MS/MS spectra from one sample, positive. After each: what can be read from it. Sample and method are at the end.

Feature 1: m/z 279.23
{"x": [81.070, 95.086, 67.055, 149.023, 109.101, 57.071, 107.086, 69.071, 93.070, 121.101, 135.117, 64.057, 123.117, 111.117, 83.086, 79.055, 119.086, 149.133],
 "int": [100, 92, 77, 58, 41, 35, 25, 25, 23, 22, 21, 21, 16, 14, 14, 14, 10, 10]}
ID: By mass alone: 135.117 C10H15+, 123.117 C9H15+, 111.117 C8H15+, 83.086 C6H11+, 79.055 C6H7+. Retention time: 5.6 min.

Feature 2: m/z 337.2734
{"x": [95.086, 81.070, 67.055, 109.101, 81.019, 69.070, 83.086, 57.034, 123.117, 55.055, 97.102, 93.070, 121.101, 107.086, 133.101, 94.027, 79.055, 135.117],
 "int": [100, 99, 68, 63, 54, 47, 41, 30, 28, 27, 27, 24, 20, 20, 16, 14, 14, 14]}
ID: By mass alone: 135.117 C10H15+, 133.101 C10H13+, 123.117 C9H15+, 121.101 C9H13+, 109.101 C8H13+, 107.086 C8H11+, 97.102 C7H13+, 95.086 C7H11+, 93.070 C7H9+, 83.086 C6H11+, 81.070 C6H9+, 79.055 C6H7+, 69.070 C5H9+. Retention time: 5.6 min.

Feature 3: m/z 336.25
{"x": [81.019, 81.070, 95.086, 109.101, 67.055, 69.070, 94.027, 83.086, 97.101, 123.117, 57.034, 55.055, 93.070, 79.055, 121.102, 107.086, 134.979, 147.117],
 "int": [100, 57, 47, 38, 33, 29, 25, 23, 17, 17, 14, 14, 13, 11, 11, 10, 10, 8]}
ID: By mass alone: 123.117 C9H15+, 121.102 C9H13+, 109.101 C8H13+, 107.086 C8H11+, 97.101 C7H13+, 95.086 C7H11+, 93.070 C7H9+, 83.086 C6H11+, 81.070 C6H9+, 79.055 C6H7+, 69.070 C5H9+, 67.055 C5H7+. Retention time: 5.6 min.

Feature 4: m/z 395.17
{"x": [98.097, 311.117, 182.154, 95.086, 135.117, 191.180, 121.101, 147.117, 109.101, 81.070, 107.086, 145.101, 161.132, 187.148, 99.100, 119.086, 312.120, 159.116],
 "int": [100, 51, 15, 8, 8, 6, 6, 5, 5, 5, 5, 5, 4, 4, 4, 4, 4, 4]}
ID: By mass alone: 147.117 C11H15+, 135.117 C10H15+, 121.101 C9H13+, 109.101 C8H13+, 98.097 C6H12N+, 95.086 C7H11+. Retention time: 5.7 min.

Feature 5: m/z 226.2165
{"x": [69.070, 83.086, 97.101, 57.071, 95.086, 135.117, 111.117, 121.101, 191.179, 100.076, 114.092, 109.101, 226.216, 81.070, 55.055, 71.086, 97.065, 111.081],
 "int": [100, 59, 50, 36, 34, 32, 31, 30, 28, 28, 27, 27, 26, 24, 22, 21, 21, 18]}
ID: By mass alone: 114.092 C6H12NO+, 111.117 C8H15+, 111.081 C7H11O+, 109.101 C8H13+, 100.076 C5H10NO+, 97.101 C7H13+, 97.065 C6H9O+, 95.086 C7H11+, 83.086 C6H11+, 81.070 C6H9+, 71.086 C5H11+, 69.070 C5H9+. Retention time: 5.7 min.

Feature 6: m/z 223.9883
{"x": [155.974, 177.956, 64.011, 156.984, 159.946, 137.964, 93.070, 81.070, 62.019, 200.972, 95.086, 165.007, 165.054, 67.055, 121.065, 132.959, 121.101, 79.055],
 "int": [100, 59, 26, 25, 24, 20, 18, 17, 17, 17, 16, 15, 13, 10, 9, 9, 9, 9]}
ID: Reads as inorganic or metal-containing ion. (p = 0.80). Retention time: 5.7 min.

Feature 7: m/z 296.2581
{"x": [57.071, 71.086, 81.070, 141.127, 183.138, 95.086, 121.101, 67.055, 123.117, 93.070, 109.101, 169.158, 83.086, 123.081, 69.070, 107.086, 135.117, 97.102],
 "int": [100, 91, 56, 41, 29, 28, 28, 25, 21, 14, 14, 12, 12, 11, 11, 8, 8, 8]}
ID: By mass alone: 141.127 C9H17O+, 135.117 C10H15+, 123.117 C9H15+, 123.081 C8H11O+, 121.101 C9H13+, 109.101 C8H13+, 107.086 C8H11+, 97.102 C7H13+, 95.086 C7H11+, 93.070 C7H9+, 83.086 C6H11+, 81.070 C6H9+, 71.086 C5H11+, 69.070 C5H9+. Retention time: 5.7 min.

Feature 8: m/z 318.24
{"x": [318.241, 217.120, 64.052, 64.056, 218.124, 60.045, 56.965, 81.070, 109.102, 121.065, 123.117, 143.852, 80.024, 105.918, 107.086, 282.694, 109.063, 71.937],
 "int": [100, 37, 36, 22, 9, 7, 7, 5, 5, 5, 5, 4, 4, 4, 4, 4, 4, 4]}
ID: By mass alone: 123.117 C9H15+, 109.102 C8H13+, 107.086 C8H11+, 81.070 C6H9+, 60.045 C2H6NO+. Retention time: 5.7 min.

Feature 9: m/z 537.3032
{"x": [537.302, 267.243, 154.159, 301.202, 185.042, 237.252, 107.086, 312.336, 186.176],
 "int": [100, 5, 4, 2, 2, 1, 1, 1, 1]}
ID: By mass alone: 154.159 C10H20N+, 107.086 C8H11+. Retention time: 5.7 min.

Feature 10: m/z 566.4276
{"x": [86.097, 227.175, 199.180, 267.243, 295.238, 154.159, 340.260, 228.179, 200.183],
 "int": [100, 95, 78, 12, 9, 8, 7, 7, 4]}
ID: By mass alone: 86.097 C5H12N+. Commonly read as 86.097 (leucine or isoleucine immonium), though other structures fit. Retention time: 5.7 min.

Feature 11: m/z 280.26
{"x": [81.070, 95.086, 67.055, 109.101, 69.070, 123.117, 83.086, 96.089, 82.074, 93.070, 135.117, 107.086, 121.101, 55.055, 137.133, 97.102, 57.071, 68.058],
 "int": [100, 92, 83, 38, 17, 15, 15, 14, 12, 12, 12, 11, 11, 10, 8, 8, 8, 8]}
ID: By mass alone: 69.070 C5H9+. Retention time: 5.7 min.

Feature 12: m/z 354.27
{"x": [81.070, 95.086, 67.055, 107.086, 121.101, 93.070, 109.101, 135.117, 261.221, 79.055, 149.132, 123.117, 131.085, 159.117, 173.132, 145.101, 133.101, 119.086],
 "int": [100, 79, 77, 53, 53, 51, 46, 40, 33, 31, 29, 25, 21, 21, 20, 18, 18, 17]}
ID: By mass alone: 149.132 C11H17+, 135.117 C10H15+, 133.101 C10H13+, 131.085 C10H11+, 123.117 C9H15+, 121.101 C9H13+, 119.086 C9H11+, 109.101 C8H13+, 107.086 C8H11+, 95.086 C7H11+, 93.070 C7H9+, 81.070 C6H9+, 79.055 C6H7+. Retention time: 5.7 min.

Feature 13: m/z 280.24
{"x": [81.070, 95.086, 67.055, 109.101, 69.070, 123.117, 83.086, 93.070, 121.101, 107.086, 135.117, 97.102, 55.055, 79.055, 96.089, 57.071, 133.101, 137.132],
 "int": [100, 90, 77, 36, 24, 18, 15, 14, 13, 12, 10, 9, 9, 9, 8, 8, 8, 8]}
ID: By mass alone: 137.132 C10H17+, 135.117 C10H15+, 133.101 C10H13+, 123.117 C9H15+, 121.101 C9H13+, 109.101 C8H13+, 107.086 C8H11+, 97.102 C7H13+, 95.086 C7H11+, 93.070 C7H9+, 83.086 C6H11+, 81.070 C6H9+, 79.055 C6H7+, 69.070 C5H9+. Retention time: 5.7 min.

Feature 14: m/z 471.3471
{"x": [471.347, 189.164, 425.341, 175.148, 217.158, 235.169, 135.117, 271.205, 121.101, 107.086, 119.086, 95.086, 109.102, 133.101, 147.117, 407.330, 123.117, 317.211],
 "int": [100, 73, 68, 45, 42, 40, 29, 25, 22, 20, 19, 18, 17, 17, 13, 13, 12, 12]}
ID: By mass alone: 135.117 C10H15+, 133.101 C10H13+, 123.117 C9H15+, 121.101 C9H13+, 119.086 C9H11+, 109.102 C8H13+, 107.086 C8H11+, 95.086 C7H11+. Retention time: 5.7 min.

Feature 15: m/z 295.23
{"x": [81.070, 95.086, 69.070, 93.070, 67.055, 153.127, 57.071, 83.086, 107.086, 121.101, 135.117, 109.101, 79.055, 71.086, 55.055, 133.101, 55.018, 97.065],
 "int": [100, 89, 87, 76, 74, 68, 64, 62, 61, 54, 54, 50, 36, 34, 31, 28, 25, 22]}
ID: By mass alone: 95.086 C7H11+, 93.070 C7H9+, 83.086 C6H11+, 81.070 C6H9+, 79.055 C6H7+, 71.086 C5H11+, 69.070 C5H9+, 67.055 C5H7+. Retention time: 5.7 min.

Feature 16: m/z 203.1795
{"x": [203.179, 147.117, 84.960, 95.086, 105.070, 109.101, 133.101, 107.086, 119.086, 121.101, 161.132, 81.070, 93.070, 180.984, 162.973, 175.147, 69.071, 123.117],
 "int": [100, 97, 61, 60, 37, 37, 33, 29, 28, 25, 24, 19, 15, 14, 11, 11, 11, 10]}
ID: By mass alone: 147.117 C11H15+, 133.101 C10H13+, 123.117 C9H15+, 121.101 C9H13+, 119.086 C9H11+, 109.101 C8H13+, 107.086 C8H11+, 105.070 C8H9+, 95.086 C7H11+, 93.070 C7H9+, 81.070 C6H9+. Retention time: 5.8 min.

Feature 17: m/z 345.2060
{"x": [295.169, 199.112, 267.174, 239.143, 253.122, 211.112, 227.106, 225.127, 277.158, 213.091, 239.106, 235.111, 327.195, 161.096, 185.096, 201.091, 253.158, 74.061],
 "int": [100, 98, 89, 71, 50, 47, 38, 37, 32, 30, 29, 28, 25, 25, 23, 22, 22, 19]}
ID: By mass alone: 74.061 C3H8NO+. Retention time: 5.8 min.

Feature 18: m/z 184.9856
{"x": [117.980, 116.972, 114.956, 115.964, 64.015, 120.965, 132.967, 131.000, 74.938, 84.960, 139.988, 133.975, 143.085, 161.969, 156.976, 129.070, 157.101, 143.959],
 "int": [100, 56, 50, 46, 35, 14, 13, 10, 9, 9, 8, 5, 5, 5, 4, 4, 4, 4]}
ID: Reads as inorganic or metal-containing ion. (p = 0.80). Retention time: 5.8 min.

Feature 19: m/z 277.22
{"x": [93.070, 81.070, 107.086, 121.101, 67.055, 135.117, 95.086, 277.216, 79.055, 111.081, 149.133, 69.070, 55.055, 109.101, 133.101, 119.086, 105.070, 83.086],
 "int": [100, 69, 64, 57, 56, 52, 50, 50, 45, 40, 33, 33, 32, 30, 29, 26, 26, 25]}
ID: By mass alone: 69.070 C5H9+. Retention time: 5.8 min.

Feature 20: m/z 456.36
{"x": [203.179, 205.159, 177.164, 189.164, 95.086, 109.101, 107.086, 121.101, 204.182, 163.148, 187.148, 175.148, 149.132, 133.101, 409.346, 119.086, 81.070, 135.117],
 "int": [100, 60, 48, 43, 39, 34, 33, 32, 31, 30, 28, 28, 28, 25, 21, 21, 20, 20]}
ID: By mass alone: 163.148 C12H19+, 149.132 C11H17+, 135.117 C10H15+, 133.101 C10H13+, 121.101 C9H13+, 119.086 C9H11+, 109.101 C8H13+, 107.086 C8H11+, 95.086 C7H11+, 81.070 C6H9+. Retention time: 5.8 min.

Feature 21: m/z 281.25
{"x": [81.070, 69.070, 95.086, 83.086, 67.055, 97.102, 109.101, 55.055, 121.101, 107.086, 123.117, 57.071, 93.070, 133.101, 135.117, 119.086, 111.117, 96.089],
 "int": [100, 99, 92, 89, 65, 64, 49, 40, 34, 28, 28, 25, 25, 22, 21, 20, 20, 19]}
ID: By mass alone: 81.070 C6H9+, 69.070 C5H9+. Retention time: 5.8 min.

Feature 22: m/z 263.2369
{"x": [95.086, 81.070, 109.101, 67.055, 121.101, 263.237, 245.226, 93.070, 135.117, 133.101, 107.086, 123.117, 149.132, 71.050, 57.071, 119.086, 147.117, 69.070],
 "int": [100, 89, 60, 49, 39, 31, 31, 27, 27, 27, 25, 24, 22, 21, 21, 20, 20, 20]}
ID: By mass alone: 149.132 C11H17+, 135.117 C10H15+, 133.101 C10H13+, 123.117 C9H15+, 121.101 C9H13+, 119.086 C9H11+, 109.101 C8H13+, 107.086 C8H11+, 95.086 C7H11+, 93.070 C7H9+, 81.070 C6H9+, 71.050 C4H7O+, 69.070 C5H9+. Retention time: 5.8 min.

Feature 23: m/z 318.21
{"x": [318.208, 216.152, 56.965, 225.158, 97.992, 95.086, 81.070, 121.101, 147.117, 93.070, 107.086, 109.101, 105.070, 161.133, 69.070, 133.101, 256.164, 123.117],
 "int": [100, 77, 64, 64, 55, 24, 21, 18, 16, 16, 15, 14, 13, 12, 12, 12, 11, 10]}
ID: By mass alone: 123.117 C9H15+, 109.101 C8H13+, 107.086 C8H11+, 105.070 C8H9+, 95.086 C7H11+, 93.070 C7H9+, 81.070 C6H9+, 69.070 C5H9+. Retention time: 5.8 min.

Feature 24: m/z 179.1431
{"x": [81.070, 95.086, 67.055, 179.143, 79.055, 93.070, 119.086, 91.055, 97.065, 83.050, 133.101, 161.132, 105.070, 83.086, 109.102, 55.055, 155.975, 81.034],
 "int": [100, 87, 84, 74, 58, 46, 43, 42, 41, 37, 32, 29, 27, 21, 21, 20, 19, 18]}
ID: By mass alone: 161.132 C12H17+, 133.101 C10H13+, 119.086 C9H11+, 109.102 C8H13+, 105.070 C8H9+, 97.065 C6H9O+, 95.086 C7H11+, 93.070 C7H9+, 91.055 C7H7+, 83.086 C6H11+, 83.050 C5H7O+, 81.070 C6H9+, 81.034 C5H5O+, 79.055 C6H7+. Commonly read as 91.055 (benzyl or tropylium), though other structures fit. Retention time: 5.8 min.

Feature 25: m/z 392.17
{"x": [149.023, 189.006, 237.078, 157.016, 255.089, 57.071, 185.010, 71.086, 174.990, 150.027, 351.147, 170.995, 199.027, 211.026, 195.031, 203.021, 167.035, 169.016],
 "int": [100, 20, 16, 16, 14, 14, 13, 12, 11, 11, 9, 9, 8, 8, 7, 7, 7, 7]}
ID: Reads as metal adduct ion. (p = 0.77). Retention time: 5.8 min.

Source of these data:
Species: Euphorbiaceae
Instrument: Q-Exactive Plus
Preparation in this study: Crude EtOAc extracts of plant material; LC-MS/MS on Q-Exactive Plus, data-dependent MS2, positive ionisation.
Sample metadata: extract: ethyl acetate; material: plant crude extract; setting: New Caledonia; method: Q-Exactive Plus, ddMS2, positive mode
Title: New Caledonian Euphorbiaceae part2
Accession: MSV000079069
